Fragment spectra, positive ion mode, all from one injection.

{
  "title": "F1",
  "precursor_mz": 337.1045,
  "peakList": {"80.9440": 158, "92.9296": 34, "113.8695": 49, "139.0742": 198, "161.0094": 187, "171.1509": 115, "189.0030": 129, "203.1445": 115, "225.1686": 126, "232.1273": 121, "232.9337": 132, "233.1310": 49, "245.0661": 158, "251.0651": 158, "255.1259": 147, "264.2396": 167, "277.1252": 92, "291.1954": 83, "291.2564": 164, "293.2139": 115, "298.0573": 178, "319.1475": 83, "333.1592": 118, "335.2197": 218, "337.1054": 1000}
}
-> Best ion formula, uncertain: C18H18NaO5+. This ion alone may not settle the call. Some main peaks are unassigned, so the spectrum may be mixed. Elutes at 341 s.

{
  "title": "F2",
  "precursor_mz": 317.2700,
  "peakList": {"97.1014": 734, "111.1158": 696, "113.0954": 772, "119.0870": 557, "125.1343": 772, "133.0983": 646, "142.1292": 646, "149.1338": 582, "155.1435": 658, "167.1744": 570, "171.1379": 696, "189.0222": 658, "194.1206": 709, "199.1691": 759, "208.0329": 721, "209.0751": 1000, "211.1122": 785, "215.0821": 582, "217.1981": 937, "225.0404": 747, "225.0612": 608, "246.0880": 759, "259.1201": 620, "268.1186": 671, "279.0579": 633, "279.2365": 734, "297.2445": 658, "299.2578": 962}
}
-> Best ion formula, uncertain: C18H37O4+. This scan alone may not settle the call. Some main peaks are unassigned, so the spectrum may be mixed. Elutes at 341 s.

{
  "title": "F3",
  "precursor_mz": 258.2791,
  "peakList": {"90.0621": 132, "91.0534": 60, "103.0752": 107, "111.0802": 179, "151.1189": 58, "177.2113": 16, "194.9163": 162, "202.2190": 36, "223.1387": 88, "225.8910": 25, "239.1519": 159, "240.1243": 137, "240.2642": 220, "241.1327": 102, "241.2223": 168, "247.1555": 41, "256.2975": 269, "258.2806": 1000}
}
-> No confident formula. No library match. Elutes at 351 s.

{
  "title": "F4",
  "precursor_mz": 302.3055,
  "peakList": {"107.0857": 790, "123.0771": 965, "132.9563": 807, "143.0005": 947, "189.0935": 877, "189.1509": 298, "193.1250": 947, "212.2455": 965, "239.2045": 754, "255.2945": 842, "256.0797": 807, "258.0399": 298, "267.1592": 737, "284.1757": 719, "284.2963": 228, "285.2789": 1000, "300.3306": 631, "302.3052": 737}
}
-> The ion is C18H40NO2+. Some main peaks are unassigned, so the spectrum may be mixed. Elutes at 353 s.

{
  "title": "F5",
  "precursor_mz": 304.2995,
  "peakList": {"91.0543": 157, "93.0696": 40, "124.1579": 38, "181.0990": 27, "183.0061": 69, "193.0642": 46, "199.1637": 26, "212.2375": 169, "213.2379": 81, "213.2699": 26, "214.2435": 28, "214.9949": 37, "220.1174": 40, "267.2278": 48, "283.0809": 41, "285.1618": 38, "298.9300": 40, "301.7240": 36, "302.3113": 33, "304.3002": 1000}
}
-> Best ion formula, uncertain: C21H38N+. Elutes at 357 s.

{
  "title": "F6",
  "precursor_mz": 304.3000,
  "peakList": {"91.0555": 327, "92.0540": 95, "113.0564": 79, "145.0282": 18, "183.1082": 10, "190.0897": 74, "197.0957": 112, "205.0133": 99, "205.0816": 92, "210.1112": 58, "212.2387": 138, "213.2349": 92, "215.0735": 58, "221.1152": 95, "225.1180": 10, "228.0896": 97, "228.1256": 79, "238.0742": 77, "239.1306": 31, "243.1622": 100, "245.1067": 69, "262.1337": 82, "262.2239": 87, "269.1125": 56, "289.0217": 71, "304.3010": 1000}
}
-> Best ion formula, uncertain: C21H38N+. Elutes at 359 s.

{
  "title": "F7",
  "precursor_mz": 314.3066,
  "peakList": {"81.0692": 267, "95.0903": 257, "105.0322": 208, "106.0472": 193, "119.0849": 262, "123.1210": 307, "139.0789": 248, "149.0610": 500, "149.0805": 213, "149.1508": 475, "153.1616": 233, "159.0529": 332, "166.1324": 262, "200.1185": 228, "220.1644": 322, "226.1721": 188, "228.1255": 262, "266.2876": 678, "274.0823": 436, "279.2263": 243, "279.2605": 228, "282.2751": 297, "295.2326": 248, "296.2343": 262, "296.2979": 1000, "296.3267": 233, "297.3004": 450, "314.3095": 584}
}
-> Small ions: 81.0692 C6H9+. No confident formula. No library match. Elutes at 360 s.

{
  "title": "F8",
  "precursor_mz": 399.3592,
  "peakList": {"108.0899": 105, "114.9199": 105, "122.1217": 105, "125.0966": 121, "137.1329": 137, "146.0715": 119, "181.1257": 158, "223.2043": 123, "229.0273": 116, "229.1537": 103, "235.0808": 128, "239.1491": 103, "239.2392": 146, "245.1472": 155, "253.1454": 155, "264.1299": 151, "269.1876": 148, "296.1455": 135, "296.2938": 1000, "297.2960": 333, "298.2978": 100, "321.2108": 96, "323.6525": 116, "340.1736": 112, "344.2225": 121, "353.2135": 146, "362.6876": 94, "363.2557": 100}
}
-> Ion C23H47N2O3+, likely [M+H]+ of C23H46N2O3; structure open. Elutes at 363 s.

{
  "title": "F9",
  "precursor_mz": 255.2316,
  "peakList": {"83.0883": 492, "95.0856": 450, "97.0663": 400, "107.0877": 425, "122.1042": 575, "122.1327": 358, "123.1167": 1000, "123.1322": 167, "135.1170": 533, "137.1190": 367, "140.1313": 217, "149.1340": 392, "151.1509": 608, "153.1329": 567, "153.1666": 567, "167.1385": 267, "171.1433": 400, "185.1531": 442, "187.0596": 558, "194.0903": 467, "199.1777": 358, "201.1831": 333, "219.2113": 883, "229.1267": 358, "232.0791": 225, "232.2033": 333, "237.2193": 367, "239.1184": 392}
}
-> The ion is C16H31O2+. Some main peaks are unassigned, so the spectrum may be mixed. Elutes at 365 s.

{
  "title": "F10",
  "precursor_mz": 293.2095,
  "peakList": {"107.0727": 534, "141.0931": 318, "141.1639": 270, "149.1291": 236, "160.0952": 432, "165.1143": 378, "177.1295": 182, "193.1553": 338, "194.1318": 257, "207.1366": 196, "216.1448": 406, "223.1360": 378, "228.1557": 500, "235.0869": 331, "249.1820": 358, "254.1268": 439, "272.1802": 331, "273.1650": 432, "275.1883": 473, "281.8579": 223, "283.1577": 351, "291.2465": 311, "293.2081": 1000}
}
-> Best ion formula, uncertain: C16H30NaO3+. This ion alone may not settle the call. Some main peaks are unassigned, so the spectrum may be mixed. Elutes at 368 s.

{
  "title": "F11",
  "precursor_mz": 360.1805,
  "peakList": {"105.0330": [283, "C7H5O+"], "106.0344": 28, "107.0507": 22, "107.0733": 26, "113.1304": 24, "154.1103": 23, "163.0761": [1000, "C10H11O2+"], "163.1125": [47, "C11H15O+"], "164.0790": 180, "165.0300": 22, "211.1701": 22, "235.0929": 20, "297.3029": 23, "309.1342": 22, "323.2555": 21, "333.2246": 25, "337.6556": 24, "342.2556": 23, "343.1484": 20}
}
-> The ion is C20H26NO5+. This scan alone may not settle the call. Elutes at 369 s.

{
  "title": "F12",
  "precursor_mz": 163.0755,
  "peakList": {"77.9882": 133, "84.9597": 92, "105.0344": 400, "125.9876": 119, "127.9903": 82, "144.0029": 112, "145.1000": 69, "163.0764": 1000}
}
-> Best ion formula, uncertain: C10H11O2+. Elutes at 369 s.

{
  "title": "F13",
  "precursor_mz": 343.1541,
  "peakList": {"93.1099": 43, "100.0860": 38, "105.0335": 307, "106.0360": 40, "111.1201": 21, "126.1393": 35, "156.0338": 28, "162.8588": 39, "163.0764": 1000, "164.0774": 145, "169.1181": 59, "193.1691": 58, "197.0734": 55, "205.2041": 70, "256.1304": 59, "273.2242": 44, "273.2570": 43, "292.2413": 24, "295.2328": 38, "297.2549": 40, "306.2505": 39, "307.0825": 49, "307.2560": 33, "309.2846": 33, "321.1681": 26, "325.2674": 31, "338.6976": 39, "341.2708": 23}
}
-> The ion is C20H23O5+. This scan alone may not settle the call. Elutes at 370 s.

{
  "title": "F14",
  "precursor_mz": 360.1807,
  "peakList": {"105.0332": [253, "C7H5O+"], "109.1008": 28, "119.0871": 33, "159.1307": 61, "162.9856": 44, "163.0415": 64, "163.0753": [1000, "C10H11O2+"], "164.0807": 216, "175.1086": 41, "192.1399": 52, "195.1414": 21, "229.0033": 38, "259.2482": 38, "263.0519": 41, "269.2550": 47, "270.2486": 33, "272.0720": 24, "297.2172": 34, "305.1729": 28, "317.1513": 30, "323.1805": 38, "328.0304": 37, "341.2671": 28, "344.1691": 47, "345.1267": 28, "350.1937": 64, "358.2151": 41, "358.3468": 31}
}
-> The ion is C20H26NO5+. This scan alone may not settle the call. Elutes at 370 s.

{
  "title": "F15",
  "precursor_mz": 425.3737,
  "peakList": {"322.3113": [1000, "C21H40NO+"], "323.3138": 207, "324.3189": 46, "425.3753": [241, "C25H49N2O3+ precursor"]}
}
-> Tentatively CCCCCCCCC=CCCCCCCCC(=O)NCCC[N+](C)(C)CC(=O)[O-] or a related isomer (C25H48N2O3, [M+H]+). Elutes at 371 s.
Chance of each structure for C25H48N2O3 [M+H]+: CCCCCCCCC=CCCCCCCCC(=O)NCCC[N+](C)(C)CC(=O)[O-] 0.69; not listed 0.31

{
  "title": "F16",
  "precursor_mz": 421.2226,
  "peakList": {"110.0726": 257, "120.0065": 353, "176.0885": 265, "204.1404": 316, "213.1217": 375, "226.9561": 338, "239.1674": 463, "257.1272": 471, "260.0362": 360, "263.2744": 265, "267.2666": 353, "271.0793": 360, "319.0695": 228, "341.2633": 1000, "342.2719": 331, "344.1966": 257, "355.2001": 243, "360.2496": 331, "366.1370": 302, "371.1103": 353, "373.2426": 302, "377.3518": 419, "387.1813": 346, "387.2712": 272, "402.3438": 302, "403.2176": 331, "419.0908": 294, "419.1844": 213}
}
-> Best ion formula, uncertain: C23H33O7+. Some main peaks are unassigned, so the spectrum may be mixed. Elutes at 378 s.

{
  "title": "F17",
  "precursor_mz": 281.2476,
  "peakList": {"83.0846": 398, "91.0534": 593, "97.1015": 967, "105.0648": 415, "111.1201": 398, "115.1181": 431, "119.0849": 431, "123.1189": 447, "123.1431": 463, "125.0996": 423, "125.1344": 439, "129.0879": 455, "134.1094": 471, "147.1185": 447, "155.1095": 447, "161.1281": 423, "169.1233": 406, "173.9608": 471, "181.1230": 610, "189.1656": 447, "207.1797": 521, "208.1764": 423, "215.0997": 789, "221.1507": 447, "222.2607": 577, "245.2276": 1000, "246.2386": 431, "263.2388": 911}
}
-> The ion is C18H33O2+. Some main peaks are unassigned, so the spectrum may be mixed. Elutes at 378 s.

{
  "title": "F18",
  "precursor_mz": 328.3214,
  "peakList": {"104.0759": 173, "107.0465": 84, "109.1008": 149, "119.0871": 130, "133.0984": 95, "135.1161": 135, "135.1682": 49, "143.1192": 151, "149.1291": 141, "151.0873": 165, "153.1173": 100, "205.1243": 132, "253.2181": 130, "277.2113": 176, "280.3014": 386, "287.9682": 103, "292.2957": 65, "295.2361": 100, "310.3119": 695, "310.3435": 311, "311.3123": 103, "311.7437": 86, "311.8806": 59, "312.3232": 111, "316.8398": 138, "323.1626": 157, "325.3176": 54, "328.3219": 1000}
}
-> The ion is C20H42NO2+. Elutes at 379 s.

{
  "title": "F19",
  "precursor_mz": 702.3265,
  "peakList": {"82.8745": 40, "105.0355": 70, "117.1448": 37, "122.8742": 39, "156.1878": 35, "163.0763": [1000, "C10H11O2+"], "163.1173": 52, "164.0775": 110, "165.0766": 34, "175.0783": 35, "233.9453": 44, "245.1410": 36, "265.1292": [41, "C11H21O7+"], "273.1486": [49, "C17H21O3+"], "343.1542": [493, "C20H23O5+"], "344.1577": 104, "356.9162": 36, "357.3239": 34, "360.1796": [148, "C20H26NO5+"], "360.3535": 46, "361.1809": 56, "365.1343": 255, "371.2367": 35, "415.2619": 38, "438.3700": 36, "551.2815": 35, "690.2997": 34, "699.1181": 35}
}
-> Tentatively Di(propylene glycol) dibenzoate, CC(COCC(C)OC(=O)c1ccccc1)OC(=O)c1ccccc1 or a related isomer (C20H22O5, [2M+NH4]+). This ion alone may not settle the call. Elutes at 380 s.

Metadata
Organism or sample type: Homo sapiens
Acquired on: maXis
Clinical group: healthy
Method: C18 reverse phase, ESI positive, maXis
Material: skin swab
Extract: ethanol-water (1:1)
Dataset: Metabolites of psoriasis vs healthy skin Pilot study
